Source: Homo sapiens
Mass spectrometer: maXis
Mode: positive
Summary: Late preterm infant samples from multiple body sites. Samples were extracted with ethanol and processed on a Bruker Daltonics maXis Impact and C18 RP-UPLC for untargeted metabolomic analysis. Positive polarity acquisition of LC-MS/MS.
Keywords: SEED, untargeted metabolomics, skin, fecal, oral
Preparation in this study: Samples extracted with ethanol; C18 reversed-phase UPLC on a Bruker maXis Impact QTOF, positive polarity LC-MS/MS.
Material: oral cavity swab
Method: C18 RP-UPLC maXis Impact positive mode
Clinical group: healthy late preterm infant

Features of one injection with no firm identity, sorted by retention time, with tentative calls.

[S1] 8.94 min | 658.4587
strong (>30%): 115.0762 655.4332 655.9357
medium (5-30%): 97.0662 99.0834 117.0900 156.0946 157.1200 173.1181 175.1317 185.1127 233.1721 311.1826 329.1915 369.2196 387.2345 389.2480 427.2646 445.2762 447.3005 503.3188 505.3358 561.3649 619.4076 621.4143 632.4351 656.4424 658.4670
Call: By mass alone: 173.1181 C9H17O3+, 115.0762 C6H11O2+.

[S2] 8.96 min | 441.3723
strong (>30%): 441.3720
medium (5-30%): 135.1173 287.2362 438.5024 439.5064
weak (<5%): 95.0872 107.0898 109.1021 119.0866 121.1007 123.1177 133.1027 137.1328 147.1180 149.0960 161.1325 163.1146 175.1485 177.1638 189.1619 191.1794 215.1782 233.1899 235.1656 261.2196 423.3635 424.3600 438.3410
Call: Composition C30H49O2+; not identified further. Class: Prenol lipids. A better scan would help confirm this. (p = 0.98).
Assigned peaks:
  m/z 441.3720 C30H49O2+ precursor
  m/z 423.3635 C30H47O+
  m/z 287.2362 C20H31O+
  m/z 233.1899 C16H25O+
  m/z 191.1794 C14H23+
  m/z 177.1638 C13H21+
  m/z 175.1485 C13H19+
  m/z 161.1325 C12H17+
  m/z 149.0960 C10H13O+
  m/z 137.1328 C10H17+
  m/z 135.1173 C10H15+
  m/z 123.1177 C9H15+
  m/z 121.1007 C9H13+
  m/z 109.1021 C8H13+

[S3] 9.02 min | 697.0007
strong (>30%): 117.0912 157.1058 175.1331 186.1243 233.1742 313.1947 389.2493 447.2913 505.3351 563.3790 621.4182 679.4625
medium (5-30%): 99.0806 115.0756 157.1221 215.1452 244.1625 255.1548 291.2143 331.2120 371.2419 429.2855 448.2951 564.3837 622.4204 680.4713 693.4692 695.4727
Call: By mass alone: 117.0912 C6H13O2+, 115.0756 C6H11O2+, 99.0806 C6H11O+.

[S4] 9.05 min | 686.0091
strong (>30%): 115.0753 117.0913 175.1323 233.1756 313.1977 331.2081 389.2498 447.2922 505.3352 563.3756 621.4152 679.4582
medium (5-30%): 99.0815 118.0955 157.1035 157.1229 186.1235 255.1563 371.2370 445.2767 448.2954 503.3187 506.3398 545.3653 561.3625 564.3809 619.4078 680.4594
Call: By mass alone: 157.1229 C9H17O2+, 117.0913 C6H13O2+.

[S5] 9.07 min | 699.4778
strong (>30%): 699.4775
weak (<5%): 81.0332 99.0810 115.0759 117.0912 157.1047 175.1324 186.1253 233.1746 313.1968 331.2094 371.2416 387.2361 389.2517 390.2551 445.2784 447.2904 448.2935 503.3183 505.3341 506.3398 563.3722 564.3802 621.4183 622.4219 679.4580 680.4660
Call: Tentatively the lipid PC 30:4 (C38H68NO8P, [M+H]+). What was isolated is the M+1 isotope of that ion. (p = 0.56)

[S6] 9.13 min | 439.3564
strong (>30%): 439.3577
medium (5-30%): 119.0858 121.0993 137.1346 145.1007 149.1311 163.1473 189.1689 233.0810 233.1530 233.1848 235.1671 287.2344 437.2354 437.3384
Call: Tentative composition C30H47O2+.

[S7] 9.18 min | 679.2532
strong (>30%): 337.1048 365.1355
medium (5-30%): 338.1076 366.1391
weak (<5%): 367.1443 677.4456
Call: Ranked ion formulas (unconfirmed): C28H43N2O17+ (92% of fragment height).

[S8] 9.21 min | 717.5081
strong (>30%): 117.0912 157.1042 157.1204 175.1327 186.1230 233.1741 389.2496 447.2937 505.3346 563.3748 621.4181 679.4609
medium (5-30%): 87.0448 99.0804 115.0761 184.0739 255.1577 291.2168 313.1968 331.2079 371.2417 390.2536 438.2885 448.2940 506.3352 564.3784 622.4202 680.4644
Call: By mass alone: 117.0912 C6H13O2+, 115.0761 C6H11O2+, 87.0448 C4H7O2+.

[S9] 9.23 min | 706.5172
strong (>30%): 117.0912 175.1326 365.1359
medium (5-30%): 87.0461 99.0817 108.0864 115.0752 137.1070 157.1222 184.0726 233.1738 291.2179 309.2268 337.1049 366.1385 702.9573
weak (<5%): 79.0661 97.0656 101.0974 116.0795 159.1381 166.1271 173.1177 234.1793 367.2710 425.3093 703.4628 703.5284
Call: By mass alone: 137.1070 C8H13N2+, 117.0912 C6H13O2+.

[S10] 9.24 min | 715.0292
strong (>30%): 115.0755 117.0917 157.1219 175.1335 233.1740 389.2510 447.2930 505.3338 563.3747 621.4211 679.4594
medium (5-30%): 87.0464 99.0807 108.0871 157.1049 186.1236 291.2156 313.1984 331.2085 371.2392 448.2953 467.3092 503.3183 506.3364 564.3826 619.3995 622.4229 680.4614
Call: By mass alone: 117.0917 C6H13O2+, 115.0755 C6H11O2+, 99.0807 C6H11O+.

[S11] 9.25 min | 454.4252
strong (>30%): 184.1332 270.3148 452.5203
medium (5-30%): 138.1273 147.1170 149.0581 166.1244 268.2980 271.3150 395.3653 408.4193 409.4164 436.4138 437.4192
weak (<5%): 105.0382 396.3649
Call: Composition C28H56NO3+; not identified further.

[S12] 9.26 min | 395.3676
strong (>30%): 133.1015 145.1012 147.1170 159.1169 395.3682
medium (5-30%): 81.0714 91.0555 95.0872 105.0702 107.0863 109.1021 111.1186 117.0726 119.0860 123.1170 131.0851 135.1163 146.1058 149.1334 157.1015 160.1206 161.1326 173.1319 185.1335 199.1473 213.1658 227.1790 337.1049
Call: Tentative composition C29H47+. (p = 0.88).
Candidates, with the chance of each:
  Ikshusterol, CCC(CCC(C)C1CCC2C3C(O)C=C4CC(O)CCC4(C)C3CCC12C)C(C)C as [M+H-2H2O]+, p=19%
  Stigmast-4-ene-3,6-diol, CCC(CCC(C)C1CCC2C3CC(O)C4=CC(O)CCC4(C)C3CCC12C)C(C)C as [M+H-2H2O]+, p=4%
  CCC(CCC(C)C1CCC2C3C=CC4=CC=CCC4(C)C3CCC12C)C(C)C as [M+H]+, p=4%
  none of these, p=73%
Assigned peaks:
  m/z 395.3682 C29H47+ precursor
  m/z 227.1790 C17H23+
  m/z 199.1473 C15H19+
  m/z 185.1335 C14H17+
  m/z 173.1319 C13H17+
  m/z 161.1326 C12H17+
  m/z 159.1169 C12H15+
  m/z 157.1015 C12H13+
  m/z 149.1334 C11H17+
  m/z 147.1170 C11H15+
  m/z 145.1012 C11H13+
  m/z 135.1163 C10H15+
  m/z 133.1015 C10H13+
  m/z 131.0851 C10H11+
  m/z 123.1170 C9H15+
  m/z 119.0860 C9H11+
  m/z 109.1021 C8H13+
  m/z 107.0863 C8H11+
  m/z 105.0702 C8H9+

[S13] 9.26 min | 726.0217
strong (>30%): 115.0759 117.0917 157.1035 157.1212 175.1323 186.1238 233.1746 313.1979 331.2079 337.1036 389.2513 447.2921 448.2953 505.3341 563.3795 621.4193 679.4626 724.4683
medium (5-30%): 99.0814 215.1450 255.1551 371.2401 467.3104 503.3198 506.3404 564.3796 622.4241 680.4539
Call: By mass alone: 117.0917 C6H13O2+, 115.0759 C6H11O2+.

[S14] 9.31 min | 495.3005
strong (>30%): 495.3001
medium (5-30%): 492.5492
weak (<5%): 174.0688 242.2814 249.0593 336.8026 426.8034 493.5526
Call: Composition C29H45NaO3P+; not identified further. This ion alone may not settle the call.

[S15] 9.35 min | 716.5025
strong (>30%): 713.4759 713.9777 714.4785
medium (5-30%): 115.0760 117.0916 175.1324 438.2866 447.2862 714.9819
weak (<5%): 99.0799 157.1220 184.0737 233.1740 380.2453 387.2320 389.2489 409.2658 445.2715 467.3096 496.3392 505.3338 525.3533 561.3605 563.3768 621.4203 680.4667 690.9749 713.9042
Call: By mass alone: 117.0916 C6H13O2+, 115.0760 C6H11O2+.

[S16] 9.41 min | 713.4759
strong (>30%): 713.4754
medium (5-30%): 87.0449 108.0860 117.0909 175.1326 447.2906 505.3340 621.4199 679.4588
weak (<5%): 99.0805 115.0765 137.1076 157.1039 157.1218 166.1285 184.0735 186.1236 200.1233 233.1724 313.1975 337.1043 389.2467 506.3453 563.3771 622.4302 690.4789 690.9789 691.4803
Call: By mass alone: 137.1076 C8H13N2+, 99.0805 C6H11O+, 87.0449 C4H7O2+.

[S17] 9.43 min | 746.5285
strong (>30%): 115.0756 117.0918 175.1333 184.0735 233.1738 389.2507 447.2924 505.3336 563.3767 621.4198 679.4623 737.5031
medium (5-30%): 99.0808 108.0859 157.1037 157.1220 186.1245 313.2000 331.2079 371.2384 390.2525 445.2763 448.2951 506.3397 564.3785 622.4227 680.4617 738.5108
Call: By mass alone: 117.0918 C6H13O2+, 115.0756 C6H11O2+, 99.0808 C6H11O+.

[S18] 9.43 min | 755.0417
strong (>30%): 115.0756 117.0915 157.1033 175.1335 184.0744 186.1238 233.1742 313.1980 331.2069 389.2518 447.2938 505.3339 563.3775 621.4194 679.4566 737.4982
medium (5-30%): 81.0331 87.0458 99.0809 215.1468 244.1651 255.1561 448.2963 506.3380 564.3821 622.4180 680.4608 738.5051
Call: By mass alone: 117.0915 C6H13O2+, 115.0756 C6H11O2+, 99.0809 C6H11O+.

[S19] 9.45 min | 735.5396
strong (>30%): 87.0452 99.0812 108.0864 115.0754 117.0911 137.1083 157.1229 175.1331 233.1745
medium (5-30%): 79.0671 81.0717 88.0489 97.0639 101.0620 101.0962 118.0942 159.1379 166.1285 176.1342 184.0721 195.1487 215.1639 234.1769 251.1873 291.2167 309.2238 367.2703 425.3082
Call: Tentative composition C42H76N2O6P+. A better scan would help confirm this. (p = 0.82).
Assigned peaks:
  m/z 367.2703 C17H40N2O4P+
  m/z 215.1639 C12H23O3+
  m/z 195.1487 C11H19N2O+
  m/z 175.1331 C9H19O3+
  m/z 159.1379 C9H19O2+
  m/z 157.1229 C9H17O2+
  m/z 117.0911 C6H13O2+
  m/z 115.0754 C6H11O2+
  m/z 101.0962 C6H13O+
  m/z 99.0812 C6H11O+
  m/z 97.0639 C6H9O+
